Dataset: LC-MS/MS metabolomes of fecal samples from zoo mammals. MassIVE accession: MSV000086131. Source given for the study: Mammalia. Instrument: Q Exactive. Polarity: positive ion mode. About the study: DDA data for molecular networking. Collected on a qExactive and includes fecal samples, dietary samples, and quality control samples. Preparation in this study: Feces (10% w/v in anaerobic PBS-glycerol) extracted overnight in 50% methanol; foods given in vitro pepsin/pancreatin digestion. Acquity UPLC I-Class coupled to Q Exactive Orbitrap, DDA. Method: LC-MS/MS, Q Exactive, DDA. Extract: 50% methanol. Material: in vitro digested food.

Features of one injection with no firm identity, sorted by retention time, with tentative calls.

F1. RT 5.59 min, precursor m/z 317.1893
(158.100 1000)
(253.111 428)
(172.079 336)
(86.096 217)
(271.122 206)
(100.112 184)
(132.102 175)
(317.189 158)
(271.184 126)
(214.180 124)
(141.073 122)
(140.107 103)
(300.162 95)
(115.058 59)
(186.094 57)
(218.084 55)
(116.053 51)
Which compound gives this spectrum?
Ion C15H29N2O3S+, likely [M+H]+ of C15H28N2O3S; structure open. Class: Carboxylic acids and derivatives.
Peak assignments: m/z 86.096 C5H12N+; m/z 100.112 C6H14N+; m/z 115.058 C6H11S+; m/z 116.053 C5H10NS+; m/z 132.102 C6H14NO2+; m/z 140.107 C8H14NO+; m/z 141.073 C8H13S+; m/z 158.100 C8H16NS+; m/z 172.079 C8H14NOS+; m/z 186.094 C9H16NOS+; m/z 214.180 C12H24NO2+; m/z 218.084 C9H16NO3S+ loss of C6H13N; m/z 271.184 C14H27N2OS+ loss of CH2O2; m/z 300.162 C15H26NO3S+ loss of NH3; m/z 317.189 precursor

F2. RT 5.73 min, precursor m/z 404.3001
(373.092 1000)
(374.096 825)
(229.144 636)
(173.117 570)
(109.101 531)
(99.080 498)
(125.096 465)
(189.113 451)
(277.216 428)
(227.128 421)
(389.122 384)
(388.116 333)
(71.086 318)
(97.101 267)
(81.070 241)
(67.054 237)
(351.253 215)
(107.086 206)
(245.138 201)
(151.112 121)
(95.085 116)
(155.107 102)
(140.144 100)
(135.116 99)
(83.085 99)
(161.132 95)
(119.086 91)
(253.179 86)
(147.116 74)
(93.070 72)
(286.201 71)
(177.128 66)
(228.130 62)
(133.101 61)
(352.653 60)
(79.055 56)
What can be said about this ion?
Tentative composition C21H42NO6+.
Peak assignments: m/z 67.054 C5H7+; m/z 71.086 C5H11+; m/z 79.055 C6H7+; m/z 81.070 C6H9+; m/z 83.085 C6H11+; m/z 93.070 C7H9+; m/z 95.085 C7H11+; m/z 97.101 C7H13+; m/z 99.080 C6H11O+; m/z 107.086 C8H11+; m/z 109.101 C8H13+; m/z 119.086 C9H11+; m/z 125.096 C8H13O+; m/z 133.101 C10H13+; m/z 135.116 C10H15+; m/z 140.144 C9H18N+; m/z 147.116 C11H15+; m/z 151.112 C10H15O+; m/z 155.107 C9H15O2+; m/z 161.132 C12H17+; m/z 173.117 C9H17O3+; m/z 177.128 C12H17O+; m/z 189.113 C9H17O4+; m/z 229.144 C12H21O4+; m/z 245.138 C12H21O5+; m/z 277.216 C18H29O2+; m/z 286.201 C15H28NO4+; m/z 351.253 C21H35O4+ loss of 2 H2O + NH3

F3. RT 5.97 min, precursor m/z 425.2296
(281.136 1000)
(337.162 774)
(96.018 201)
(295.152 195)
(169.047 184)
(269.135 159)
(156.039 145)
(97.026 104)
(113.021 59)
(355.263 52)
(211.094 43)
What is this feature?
The ion is C21H38KO6+. This ion alone may not settle the call.

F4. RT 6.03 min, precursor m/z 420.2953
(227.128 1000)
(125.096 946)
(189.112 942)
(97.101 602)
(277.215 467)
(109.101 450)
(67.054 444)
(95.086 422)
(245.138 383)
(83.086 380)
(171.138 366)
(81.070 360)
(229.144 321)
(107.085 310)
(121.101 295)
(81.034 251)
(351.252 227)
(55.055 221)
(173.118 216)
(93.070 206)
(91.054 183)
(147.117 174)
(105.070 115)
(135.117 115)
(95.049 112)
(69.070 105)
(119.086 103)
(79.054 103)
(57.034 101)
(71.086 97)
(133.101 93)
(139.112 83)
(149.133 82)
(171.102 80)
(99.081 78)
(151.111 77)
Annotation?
Ion C21H42NO7+, likely [M+NH4]+ of C21H38O7; structure open.
Peak assignments: m/z 55.055 C4H7+; m/z 57.034 C3H5O+; m/z 67.054 C5H7+; m/z 69.070 C5H9+; m/z 71.086 C5H11+; m/z 79.054 C6H7+; m/z 81.034 C5H5O+; m/z 81.070 C6H9+; m/z 83.086 C6H11+; m/z 91.054 C7H7+; m/z 93.070 C7H9+; m/z 95.049 C6H7O+; m/z 95.086 C7H11+; m/z 97.101 C7H13+; m/z 99.081 C6H11O+; m/z 105.070 C8H9+; m/z 107.085 C8H11+; m/z 109.101 C8H13+; m/z 119.086 C9H11+; m/z 121.101 C9H13+; m/z 125.096 C8H13O+; m/z 133.101 C10H13+; m/z 135.117 C10H15+; m/z 139.112 C9H15O+; m/z 147.117 C11H15+; m/z 149.133 C11H17+; m/z 151.111 C10H15O+; m/z 171.102 C9H15O3+; m/z 171.138 C10H19O2+; m/z 173.118 C9H17O3+; m/z 189.112 C9H17O4+; m/z 227.128 C12H19O4+; m/z 229.144 C12H21O4+; m/z 245.138 C12H21O5+; m/z 277.215 C18H29O2+

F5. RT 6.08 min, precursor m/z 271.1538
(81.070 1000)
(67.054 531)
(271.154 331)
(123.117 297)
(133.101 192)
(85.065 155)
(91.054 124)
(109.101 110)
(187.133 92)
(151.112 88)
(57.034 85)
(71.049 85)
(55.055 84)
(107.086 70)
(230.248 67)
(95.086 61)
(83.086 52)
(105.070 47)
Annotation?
Tentative composition C14H23O5+.
Peak assignments: m/z 55.055 C4H7+; m/z 57.034 C3H5O+; m/z 67.054 C5H7+; m/z 71.049 C4H7O+; m/z 81.070 C6H9+; m/z 83.086 C6H11+; m/z 85.065 C5H9O+; m/z 91.054 C7H7+; m/z 95.086 C7H11+; m/z 105.070 C8H9+; m/z 107.086 C8H11+; m/z 109.101 C8H13+; m/z 123.117 C9H15+; m/z 133.101 C10H13+; m/z 151.112 C10H15O+; m/z 187.133 C10H19O3+ loss of C4H4O2; m/z 271.154 precursor

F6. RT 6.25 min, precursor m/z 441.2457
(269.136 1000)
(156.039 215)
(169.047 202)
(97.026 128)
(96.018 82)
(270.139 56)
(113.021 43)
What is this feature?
Tentative formulas, best first: C21H38NaO8+ (score 0.48, explains 91%).

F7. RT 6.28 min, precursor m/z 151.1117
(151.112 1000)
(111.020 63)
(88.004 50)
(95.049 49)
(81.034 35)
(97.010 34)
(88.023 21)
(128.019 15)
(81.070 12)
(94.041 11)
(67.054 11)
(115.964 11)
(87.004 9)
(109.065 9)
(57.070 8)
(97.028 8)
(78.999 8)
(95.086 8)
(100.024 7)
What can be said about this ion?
The ion is C10H15O+.

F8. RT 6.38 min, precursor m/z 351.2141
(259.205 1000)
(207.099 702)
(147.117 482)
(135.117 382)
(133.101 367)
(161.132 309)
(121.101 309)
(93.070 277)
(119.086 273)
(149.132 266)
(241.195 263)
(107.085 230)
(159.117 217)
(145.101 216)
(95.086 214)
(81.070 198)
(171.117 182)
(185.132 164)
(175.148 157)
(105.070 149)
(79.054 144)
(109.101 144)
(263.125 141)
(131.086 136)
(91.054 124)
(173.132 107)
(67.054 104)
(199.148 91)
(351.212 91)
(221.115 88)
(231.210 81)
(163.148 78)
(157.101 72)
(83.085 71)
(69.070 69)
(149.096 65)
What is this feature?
Tentative composition C20H31O5+.
Peak assignments: m/z 67.054 C5H7+; m/z 69.070 C5H9+; m/z 79.054 C6H7+; m/z 81.070 C6H9+; m/z 83.085 C6H11+; m/z 91.054 C7H7+; m/z 93.070 C7H9+; m/z 95.086 C7H11+; m/z 105.070 C8H9+; m/z 107.085 C8H11+; m/z 109.101 C8H13+; m/z 119.086 C9H11+; m/z 121.101 C9H13+; m/z 131.086 C10H11+; m/z 133.101 C10H13+; m/z 135.117 C10H15+; m/z 145.101 C11H13+; m/z 147.117 C11H15+; m/z 149.096 C10H13O+; m/z 149.132 C11H17+; m/z 157.101 C12H13+; m/z 159.117 C12H15+; m/z 161.132 C12H17+; m/z 163.148 C12H19+; m/z 171.117 C13H15+; m/z 173.132 C13H17+; m/z 175.148 C13H19+; m/z 185.132 C14H17+; m/z 199.148 C15H19+; m/z 231.210 C17H27+; m/z 241.195 C18H25+; m/z 259.205 C18H27O+ loss of C2H4O4

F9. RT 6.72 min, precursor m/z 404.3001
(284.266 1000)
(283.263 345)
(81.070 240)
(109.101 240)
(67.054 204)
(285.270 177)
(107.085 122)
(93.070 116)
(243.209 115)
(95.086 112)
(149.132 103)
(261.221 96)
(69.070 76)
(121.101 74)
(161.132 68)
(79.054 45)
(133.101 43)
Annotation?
Tentative composition C21H42NO6+. This ion alone may not settle the call.
Peak assignments: m/z 67.054 C5H7+; m/z 69.070 C5H9+; m/z 79.054 C6H7+; m/z 81.070 C6H9+; m/z 93.070 C7H9+; m/z 95.086 C7H11+; m/z 107.085 C8H11+; m/z 109.101 C8H13+; m/z 121.101 C9H13+; m/z 133.101 C10H13+; m/z 149.132 C11H17+; m/z 161.132 C12H17+; m/z 261.221 C18H29O+; m/z 283.263 C18H35O2+

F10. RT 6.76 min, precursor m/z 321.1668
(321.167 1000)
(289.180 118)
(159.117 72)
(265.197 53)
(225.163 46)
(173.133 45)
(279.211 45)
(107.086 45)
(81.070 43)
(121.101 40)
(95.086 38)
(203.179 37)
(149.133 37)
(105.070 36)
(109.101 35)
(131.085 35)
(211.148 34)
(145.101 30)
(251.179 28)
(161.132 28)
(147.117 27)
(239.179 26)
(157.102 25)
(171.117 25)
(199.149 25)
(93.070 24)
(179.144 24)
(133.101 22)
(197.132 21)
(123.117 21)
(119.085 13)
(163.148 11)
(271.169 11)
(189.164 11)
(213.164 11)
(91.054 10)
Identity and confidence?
Tentative composition C16H26NaO5+. The call may need more than this one scan.
Peak assignments: m/z 81.070 C6H9+; m/z 91.054 C7H7+; m/z 93.070 C7H9+; m/z 95.086 C7H11+; m/z 105.070 C8H9+; m/z 107.086 C8H11+; m/z 109.101 C8H13+; m/z 119.085 C9H11+; m/z 121.101 C9H13+; m/z 123.117 C9H15+; m/z 131.085 C10H11+; m/z 133.101 C10H13+; m/z 145.101 C11H13+; m/z 147.117 C11H15+; m/z 149.133 C11H17+; m/z 157.102 C12H13+; m/z 159.117 C12H15+; m/z 161.132 C12H17+; m/z 163.148 C12H19+; m/z 171.117 C13H15+; m/z 173.133 C13H17+; m/z 179.144 C12H19O+; m/z 189.164 C14H21+; m/z 197.132 C15H17+; m/z 199.149 C15H19+; m/z 203.179 C15H23+; m/z 321.167 precursor

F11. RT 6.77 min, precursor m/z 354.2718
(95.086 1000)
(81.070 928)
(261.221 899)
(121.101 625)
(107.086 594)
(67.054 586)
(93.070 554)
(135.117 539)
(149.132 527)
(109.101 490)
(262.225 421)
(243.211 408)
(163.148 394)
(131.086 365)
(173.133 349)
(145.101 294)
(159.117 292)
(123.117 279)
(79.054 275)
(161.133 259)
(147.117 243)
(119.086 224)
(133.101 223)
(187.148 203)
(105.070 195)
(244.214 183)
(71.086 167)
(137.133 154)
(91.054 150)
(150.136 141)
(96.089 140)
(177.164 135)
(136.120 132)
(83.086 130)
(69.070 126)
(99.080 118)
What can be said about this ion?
Low-mass fragments fit 149.132 C11H17+, 147.117 C11H15+, 145.101 C11H13+, 137.133 C10H17+, 135.117 C10H15+, 133.101 C10H13+, 131.086 C10H11+, 123.117 C9H15+, 121.101 C9H13+, 119.086 C9H11+, 109.101 C8H13+, 107.086 C8H11+, 105.070 C8H9+, 99.080 C6H11O+, 95.086 C7H11+, 93.070 C7H9+, 91.054 C7H7+, 83.086 C6H11+, 81.070 C6H9+, 79.054 C6H7+, 71.086 C5H11+, 69.070 C5H9+, 67.054 C5H7+.

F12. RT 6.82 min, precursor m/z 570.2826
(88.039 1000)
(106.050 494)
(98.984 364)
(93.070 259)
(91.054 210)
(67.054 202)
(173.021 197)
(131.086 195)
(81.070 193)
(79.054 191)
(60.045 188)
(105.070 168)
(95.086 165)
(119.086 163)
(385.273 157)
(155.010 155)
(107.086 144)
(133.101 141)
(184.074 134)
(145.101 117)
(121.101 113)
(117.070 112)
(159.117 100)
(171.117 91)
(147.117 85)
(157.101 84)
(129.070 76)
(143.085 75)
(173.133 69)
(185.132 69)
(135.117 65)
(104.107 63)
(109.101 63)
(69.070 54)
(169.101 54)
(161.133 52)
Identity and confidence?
A weak lead: LPS 22:6, C28H44NO9P, [M+H]+.
Peak assignments: m/z 60.045 C2H6NO+; m/z 67.054 C5H7+; m/z 69.070 C5H9+; m/z 79.054 C6H7+; m/z 81.070 C6H9+; m/z 88.039 C3H6NO2+; m/z 91.054 C7H7+; m/z 93.070 C7H9+; m/z 95.086 C7H11+; m/z 98.984 H4O4P+; m/z 104.107 C5H14NO+; m/z 105.070 C8H9+; m/z 106.050 C3H8NO3+; m/z 107.086 C8H11+; m/z 109.101 C8H13+; m/z 117.070 C9H9+; m/z 119.086 C9H11+; m/z 121.101 C9H13+; m/z 129.070 C10H9+; m/z 131.086 C10H11+; m/z 133.101 C10H13+; m/z 135.117 C10H15+; m/z 143.085 C11H11+; m/z 145.101 C11H13+; m/z 147.117 C11H15+; m/z 155.010 C3H8O5P+; m/z 157.101 C12H13+; m/z 159.117 C12H15+; m/z 161.133 C12H17+; m/z 169.101 C13H13+; m/z 171.117 C13H15+; m/z 173.021 C3H10O6P+; m/z 173.133 C13H17+; m/z 184.074 C5H15NO4P+; m/z 185.132 C14H17+; m/z 385.273 C25H37O3+

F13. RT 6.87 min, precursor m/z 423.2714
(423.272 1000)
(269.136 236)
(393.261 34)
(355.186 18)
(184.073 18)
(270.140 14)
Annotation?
Mass differences fit CH2O to 393.261. Tentative formulas, best first: C22H38F3O4+ (score 0.12, explains 78%); C22H40NaO6+ (score 0.11, explains 78%).

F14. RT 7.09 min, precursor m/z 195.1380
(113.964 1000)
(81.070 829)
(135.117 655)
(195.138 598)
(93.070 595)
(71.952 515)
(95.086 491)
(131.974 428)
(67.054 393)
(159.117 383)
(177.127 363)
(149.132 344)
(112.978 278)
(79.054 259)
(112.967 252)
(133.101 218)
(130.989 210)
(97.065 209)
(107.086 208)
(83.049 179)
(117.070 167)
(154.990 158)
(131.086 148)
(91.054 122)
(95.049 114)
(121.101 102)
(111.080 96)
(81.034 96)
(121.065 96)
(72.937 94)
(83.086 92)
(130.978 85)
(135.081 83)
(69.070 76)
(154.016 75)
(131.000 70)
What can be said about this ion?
Ion C12H19O2+, likely [M+H]+ of C12H18O2; structure open.
Peak assignments: m/z 67.054 C5H7+; m/z 69.070 C5H9+; m/z 79.054 C6H7+; m/z 81.034 C5H5O+; m/z 81.070 C6H9+; m/z 83.049 C5H7O+; m/z 83.086 C6H11+; m/z 91.054 C7H7+; m/z 93.070 C7H9+; m/z 95.049 C6H7O+; m/z 95.086 C7H11+; m/z 97.065 C6H9O+ loss of C6H10O; m/z 107.086 C8H11+ loss of C4H8O2; m/z 111.080 C7H11O+ loss of C5H8O; m/z 117.070 C9H9+ loss of C3H10O2; m/z 121.065 C8H9O+ loss of C4H10O; m/z 121.101 C9H13+ loss of C3H6O2; m/z 131.086 C10H11+ loss of C2H8O2; m/z 133.101 C10H13+ loss of C2H6O2; m/z 135.081 C9H11O+ loss of C3H8O; m/z 135.117 C10H15+ loss of C2H4O2; m/z 149.132 C11H17+ loss of CH2O2; m/z 159.117 C12H15+ loss of 2 H2O; m/z 177.127 C12H17O+ loss of H2O; m/z 195.138 precursor

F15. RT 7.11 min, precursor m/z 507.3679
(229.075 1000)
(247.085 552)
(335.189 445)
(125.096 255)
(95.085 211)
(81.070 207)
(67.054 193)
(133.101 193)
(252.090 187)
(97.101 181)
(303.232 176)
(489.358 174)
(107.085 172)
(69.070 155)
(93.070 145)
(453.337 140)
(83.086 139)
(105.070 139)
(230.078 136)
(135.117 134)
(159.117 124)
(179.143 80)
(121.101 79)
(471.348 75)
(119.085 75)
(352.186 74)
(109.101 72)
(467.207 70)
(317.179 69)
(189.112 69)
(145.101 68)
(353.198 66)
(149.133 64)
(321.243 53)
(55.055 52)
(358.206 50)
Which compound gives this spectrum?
Tentative composition C30H51O6+.
Peak assignments: m/z 55.055 C4H7+; m/z 67.054 C5H7+; m/z 69.070 C5H9+; m/z 81.070 C6H9+; m/z 83.086 C6H11+; m/z 93.070 C7H9+; m/z 95.085 C7H11+; m/z 97.101 C7H13+; m/z 105.070 C8H9+; m/z 107.085 C8H11+; m/z 109.101 C8H13+; m/z 119.085 C9H11+; m/z 121.101 C9H13+; m/z 125.096 C8H13O+; m/z 133.101 C10H13+; m/z 135.117 C10H15+; m/z 145.101 C11H13+; m/z 149.133 C11H17+; m/z 159.117 C12H15+; m/z 179.143 C12H19O+; m/z 189.112 C9H17O4+; m/z 303.232 C20H31O2+; m/z 321.243 C20H33O3+; m/z 453.337 C30H45O3+ loss of 3 H2O; m/z 471.348 C30H47O4+ loss of 2 H2O; m/z 489.358 C30H49O5+ loss of H2O

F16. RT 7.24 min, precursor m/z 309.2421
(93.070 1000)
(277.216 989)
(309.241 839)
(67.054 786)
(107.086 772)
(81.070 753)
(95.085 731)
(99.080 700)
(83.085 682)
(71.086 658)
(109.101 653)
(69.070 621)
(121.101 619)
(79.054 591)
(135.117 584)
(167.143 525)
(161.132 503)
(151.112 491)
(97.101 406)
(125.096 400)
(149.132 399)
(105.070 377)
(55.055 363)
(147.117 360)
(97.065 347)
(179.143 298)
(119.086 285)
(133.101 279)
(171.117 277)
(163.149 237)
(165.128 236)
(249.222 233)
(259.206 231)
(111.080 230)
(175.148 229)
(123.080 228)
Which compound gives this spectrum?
A weak lead: FA 18:3;O methyl ester, C19H32O3, [M+H]+.
Peak assignments: m/z 55.055 C4H7+; m/z 67.054 C5H7+; m/z 69.070 C5H9+; m/z 71.086 C5H11+; m/z 79.054 C6H7+; m/z 81.070 C6H9+; m/z 83.085 C6H11+; m/z 93.070 C7H9+; m/z 95.085 C7H11+; m/z 97.065 C6H9O+; m/z 97.101 C7H13+; m/z 99.080 C6H11O+; m/z 105.070 C8H9+; m/z 107.086 C8H11+; m/z 109.101 C8H13+; m/z 111.080 C7H11O+; m/z 119.086 C9H11+; m/z 121.101 C9H13+; m/z 123.080 C8H11O+; m/z 125.096 C8H13O+; m/z 133.101 C10H13+; m/z 135.117 C10H15+; m/z 147.117 C11H15+; m/z 149.132 C11H17+; m/z 151.112 C10H15O+; m/z 161.132 C12H17+; m/z 163.149 C12H19+; m/z 165.128 C11H17O+; m/z 167.143 C11H19O+; m/z 175.148 C13H19+; m/z 179.143 C12H19O+; m/z 249.222 C17H29O+ loss of C2H4O2; m/z 259.206 C18H27O+ loss of CH6O2; m/z 277.216 C18H29O2+ loss of CH4O; m/z 309.241 precursor
